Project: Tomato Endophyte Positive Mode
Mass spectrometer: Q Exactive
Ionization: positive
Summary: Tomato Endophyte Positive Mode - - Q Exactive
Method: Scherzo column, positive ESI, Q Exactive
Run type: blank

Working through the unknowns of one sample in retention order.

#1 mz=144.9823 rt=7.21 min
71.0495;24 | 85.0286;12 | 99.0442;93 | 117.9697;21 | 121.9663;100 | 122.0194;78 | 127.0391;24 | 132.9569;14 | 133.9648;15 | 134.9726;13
Reads as inorganic or metal-containing ion. This scan alone may not settle the call. (p = 0.78)

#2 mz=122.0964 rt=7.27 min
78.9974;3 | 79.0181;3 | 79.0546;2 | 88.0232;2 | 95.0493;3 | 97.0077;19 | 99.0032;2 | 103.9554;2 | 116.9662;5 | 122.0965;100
Ion formula probably C8H12N+.

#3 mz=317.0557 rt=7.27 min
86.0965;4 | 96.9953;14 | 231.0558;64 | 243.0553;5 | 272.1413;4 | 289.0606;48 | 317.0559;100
Precursor loses CO to 289.0606, C3H2O3 to 231.0558. Low-mass fragments fit 86.0965 C5H12N+. Formula candidates: C10H13N4O6S+ (75% of fragment height). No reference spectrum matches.

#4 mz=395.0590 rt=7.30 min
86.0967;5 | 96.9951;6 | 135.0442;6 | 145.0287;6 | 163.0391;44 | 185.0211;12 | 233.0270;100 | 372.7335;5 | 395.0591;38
Tentatively 2-O-caffeoylglucaric acid, O=C(C=Cc1ccc(O)c(O)c1)OC(C(=O)O)C(O)C(O)C(O)C(=O)O (C15H16O11, [M+Na]+). (p = 0.60).
Possible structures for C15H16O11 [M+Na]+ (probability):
  2-O-caffeoylglucaric acid, O=C(C=Cc1ccc(O)c(O)c1)OC(C(=O)O)C(O)C(O)C(O)C(=O)O: 0.60
  O=C(C=Cc1ccc(O)c(O)c1)OC(=O)C(O)C(O)C(O)C(O)C(=O)O: 0.04
  other: 0.36

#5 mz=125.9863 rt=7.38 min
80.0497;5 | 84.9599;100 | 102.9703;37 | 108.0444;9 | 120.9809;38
Likely calcium adduct ion: CaC3H4NO2+. (p = 0.65)

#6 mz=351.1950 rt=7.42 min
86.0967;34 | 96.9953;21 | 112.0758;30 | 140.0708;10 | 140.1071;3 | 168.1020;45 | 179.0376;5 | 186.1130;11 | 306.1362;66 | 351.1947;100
Precursor loses C2H7N to 306.1362. Low-mass fragments fit 140.1071 C8H14NO+, 140.0708 C7H10NO2+, 112.0758 C6H10NO+, 86.0967 C5H12N+. No formula scored well. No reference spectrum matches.

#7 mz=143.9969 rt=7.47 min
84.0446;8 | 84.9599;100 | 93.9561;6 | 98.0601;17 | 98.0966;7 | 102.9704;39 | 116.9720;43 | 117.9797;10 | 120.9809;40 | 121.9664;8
Reads as inorganic or metal-containing ion. This scan alone may not settle the call. (p = 0.78)

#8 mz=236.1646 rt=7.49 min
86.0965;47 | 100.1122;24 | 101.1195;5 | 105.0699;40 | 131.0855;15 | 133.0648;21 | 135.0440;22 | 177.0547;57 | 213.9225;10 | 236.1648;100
Ion formula probably C14H22NO2+. (p = 0.51).
Possible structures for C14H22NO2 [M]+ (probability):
  (4-carboxyphenyl)methyl-triethylazanium, CC[N+](CC)(CC)Cc1ccc(C(=O)O)cc1: 0.10
  [carboxy(phenyl)methyl]-triethylazanium, CC[N+](CC)(CC)C(C(=O)O)c1ccccc1: 0.07
  other: 0.83

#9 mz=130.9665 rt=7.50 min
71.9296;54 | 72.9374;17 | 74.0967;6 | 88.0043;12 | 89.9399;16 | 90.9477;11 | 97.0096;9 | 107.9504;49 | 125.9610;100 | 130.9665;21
Reads as inorganic or metal-containing ion. (p = 0.80)

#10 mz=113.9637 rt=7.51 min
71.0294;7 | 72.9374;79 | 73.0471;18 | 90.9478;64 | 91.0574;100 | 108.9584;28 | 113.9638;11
Likely iron adduct ion: FeC2H4NO+. (p = 0.97)

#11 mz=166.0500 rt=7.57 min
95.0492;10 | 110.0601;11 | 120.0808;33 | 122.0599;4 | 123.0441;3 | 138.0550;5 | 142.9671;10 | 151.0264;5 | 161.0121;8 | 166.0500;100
Precursor loses CO to 138.0550, HNCO to 123.0441, CO2 to 122.0599. The ion is C8H8NO3+.

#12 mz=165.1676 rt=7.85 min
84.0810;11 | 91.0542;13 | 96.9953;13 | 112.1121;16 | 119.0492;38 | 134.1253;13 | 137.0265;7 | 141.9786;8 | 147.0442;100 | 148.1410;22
Precursor loses NH3 to 148.1410, CH5N to 134.1253. No formula scored well. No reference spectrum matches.

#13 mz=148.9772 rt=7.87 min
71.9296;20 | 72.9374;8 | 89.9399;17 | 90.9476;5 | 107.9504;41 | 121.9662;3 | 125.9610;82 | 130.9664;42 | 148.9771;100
Likely iron adduct ion: FeC2H7NO3+. (p = 0.97)

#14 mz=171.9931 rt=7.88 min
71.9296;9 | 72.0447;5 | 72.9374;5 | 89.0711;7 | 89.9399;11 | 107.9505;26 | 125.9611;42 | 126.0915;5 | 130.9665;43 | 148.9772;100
Likely iron adduct ion: FeC4H8N2O2+. (p = 0.90)

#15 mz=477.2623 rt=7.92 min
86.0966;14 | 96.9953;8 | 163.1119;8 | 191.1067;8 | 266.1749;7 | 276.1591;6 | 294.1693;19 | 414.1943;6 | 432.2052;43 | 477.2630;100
Precursor loses C2H7N to 432.2052. Low-mass fragments fit 163.1119 C11H15O+, 86.0966 C5H12N+. No formula scored well. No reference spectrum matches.

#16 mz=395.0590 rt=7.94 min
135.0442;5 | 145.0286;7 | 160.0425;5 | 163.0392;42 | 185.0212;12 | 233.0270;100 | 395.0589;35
Tentatively 2-O-caffeoylglucaric acid, O=C(C=Cc1ccc(O)c(O)c1)OC(C(=O)O)C(O)C(O)C(O)C(=O)O (C15H16O11, [M+Na]+). (p = 0.60).
Possible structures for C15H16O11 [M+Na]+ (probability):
  2-O-caffeoylglucaric acid, O=C(C=Cc1ccc(O)c(O)c1)OC(C(=O)O)C(O)C(O)C(O)C(=O)O: 0.60
  O=C(C=Cc1ccc(O)c(O)c1)OC(=O)C(O)C(O)C(O)C(O)C(=O)O: 0.04
  other: 0.36

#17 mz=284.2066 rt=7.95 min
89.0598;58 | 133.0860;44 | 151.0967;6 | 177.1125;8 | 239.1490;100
Precursor loses C2H7N to 239.1490. Tentatively 3,6,9,12,15-Pentaoxaheptadecan-1-ol, CCOCCOCCOCCOCCOCCO (C12H26O6, [M+NH4]+). (p = 0.55).
Possible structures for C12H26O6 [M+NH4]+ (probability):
  3,6,9,12,15-Pentaoxaheptadecan-1-ol, CCOCCOCCOCCOCCOCCO: 0.55
  other: 0.45

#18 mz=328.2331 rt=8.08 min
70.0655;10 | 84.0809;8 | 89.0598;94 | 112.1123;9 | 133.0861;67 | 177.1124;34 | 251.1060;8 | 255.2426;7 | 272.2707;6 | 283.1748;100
Precursor loses C2H7N to 283.1748. Tentatively CCOCCOCCOCCOCCOCCOCCO (C14H30O7, [M+NH4]+). Class: Organooxygen compounds. (p = 0.61).
Possible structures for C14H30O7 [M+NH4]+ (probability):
  CCOCCOCCOCCOCCOCCOCCO: 0.61
  other: 0.39

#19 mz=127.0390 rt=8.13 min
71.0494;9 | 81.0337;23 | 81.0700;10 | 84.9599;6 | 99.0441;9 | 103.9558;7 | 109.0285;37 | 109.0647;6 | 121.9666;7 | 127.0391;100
Precursor loses H2O to 109.0285, CO to 99.0441, CH2O2 to 81.0337. The ion is C6H7O3+. This scan alone may not settle the call. (p = 0.98)

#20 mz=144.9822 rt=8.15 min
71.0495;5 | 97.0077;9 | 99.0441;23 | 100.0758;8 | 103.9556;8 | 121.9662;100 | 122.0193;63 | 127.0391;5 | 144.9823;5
No formula scored well. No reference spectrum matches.

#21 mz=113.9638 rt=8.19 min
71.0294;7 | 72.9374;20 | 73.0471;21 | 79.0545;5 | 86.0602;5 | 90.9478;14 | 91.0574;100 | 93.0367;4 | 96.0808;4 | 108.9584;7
Likely iron adduct ion: FeC2H4NO+. This scan alone may not settle the call. (p = 0.95)

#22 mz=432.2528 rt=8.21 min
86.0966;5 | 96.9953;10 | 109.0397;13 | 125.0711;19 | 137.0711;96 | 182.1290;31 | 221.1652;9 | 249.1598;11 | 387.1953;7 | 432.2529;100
Low-mass fragments fit 137.0711 C7H9N2O+, 125.0711 C6H9N2O+, 109.0397 C5H5N2O+, 86.0966 C5H12N+. Formula candidates: C20H38N3O5S+ (98% of fragment height). Top candidate: [M+H]+ of C20H37N3O5S. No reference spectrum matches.

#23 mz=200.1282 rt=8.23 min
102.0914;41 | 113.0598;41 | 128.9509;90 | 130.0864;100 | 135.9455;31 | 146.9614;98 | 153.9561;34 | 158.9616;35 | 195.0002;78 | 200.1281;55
The ion is C10H18NO3+. This scan alone may not settle the call. Some main peaks are unassigned, so the spectrum may be mixed.

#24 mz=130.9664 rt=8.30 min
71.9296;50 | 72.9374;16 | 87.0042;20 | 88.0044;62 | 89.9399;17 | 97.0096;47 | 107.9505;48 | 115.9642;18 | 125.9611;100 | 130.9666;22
Likely iron adduct ion: FeC2H5NO2+. (p = 0.97)

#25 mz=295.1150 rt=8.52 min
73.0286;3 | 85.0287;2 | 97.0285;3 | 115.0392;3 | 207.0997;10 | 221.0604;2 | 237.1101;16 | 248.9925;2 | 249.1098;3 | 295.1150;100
Precursor loses CH2O2 to 249.1098. Ion formula probably C13H20NaO6+. This scan alone may not settle the call. (p = 0.78)

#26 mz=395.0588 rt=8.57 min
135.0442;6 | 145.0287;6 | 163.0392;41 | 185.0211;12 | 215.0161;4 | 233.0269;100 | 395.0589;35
Tentatively 2-O-caffeoylglucaric acid, O=C(C=Cc1ccc(O)c(O)c1)OC(C(=O)O)C(O)C(O)C(O)C(=O)O (C15H16O11, [M+Na]+). (p = 0.60).
Possible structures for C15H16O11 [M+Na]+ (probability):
  2-O-caffeoylglucaric acid, O=C(C=Cc1ccc(O)c(O)c1)OC(C(=O)O)C(O)C(O)C(O)C(=O)O: 0.60
  O=C(C=Cc1ccc(O)c(O)c1)OC(=O)C(O)C(O)C(O)C(O)C(=O)O: 0.04
  other: 0.36

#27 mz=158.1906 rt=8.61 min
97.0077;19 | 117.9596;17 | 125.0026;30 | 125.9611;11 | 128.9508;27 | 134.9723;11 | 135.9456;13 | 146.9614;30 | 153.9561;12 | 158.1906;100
No formula scored well. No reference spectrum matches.

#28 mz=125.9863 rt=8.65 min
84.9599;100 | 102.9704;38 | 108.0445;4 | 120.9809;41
Likely calcium adduct ion: CaC3H4NO2+. (p = 0.65)

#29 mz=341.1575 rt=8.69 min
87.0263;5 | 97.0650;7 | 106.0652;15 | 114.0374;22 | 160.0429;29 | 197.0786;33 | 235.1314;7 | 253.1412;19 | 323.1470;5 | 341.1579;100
Precursor loses H2O to 323.1470. Ion formula probably C15H26NaO7+. This scan alone may not settle the call. (p = 0.71)

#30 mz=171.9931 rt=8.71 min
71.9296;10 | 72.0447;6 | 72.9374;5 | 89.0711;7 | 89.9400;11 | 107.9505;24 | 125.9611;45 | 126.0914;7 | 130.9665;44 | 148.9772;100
Likely iron adduct ion: FeC4H8N2O2+. (p = 0.90)

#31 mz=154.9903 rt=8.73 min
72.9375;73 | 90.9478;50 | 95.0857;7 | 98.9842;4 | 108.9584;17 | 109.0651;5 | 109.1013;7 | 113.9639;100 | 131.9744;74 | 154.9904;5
Reads as inorganic or metal-containing ion. (p = 0.80)

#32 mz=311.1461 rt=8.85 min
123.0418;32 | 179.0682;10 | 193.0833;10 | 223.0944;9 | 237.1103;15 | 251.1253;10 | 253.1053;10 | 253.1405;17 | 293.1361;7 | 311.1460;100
Precursor loses H2O to 293.1361, C2H4O2 to 251.1253. Likely formula C14H24O6 ([M+Na]+, ion C14H24NaO6+). (p = 0.86)

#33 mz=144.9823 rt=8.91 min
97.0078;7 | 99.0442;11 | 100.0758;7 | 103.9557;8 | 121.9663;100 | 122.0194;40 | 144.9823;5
Reads as inorganic or metal-containing ion. (p = 0.80)

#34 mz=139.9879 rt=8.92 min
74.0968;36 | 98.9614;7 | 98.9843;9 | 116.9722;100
Reads as inorganic or metal-containing ion. (p = 0.80)
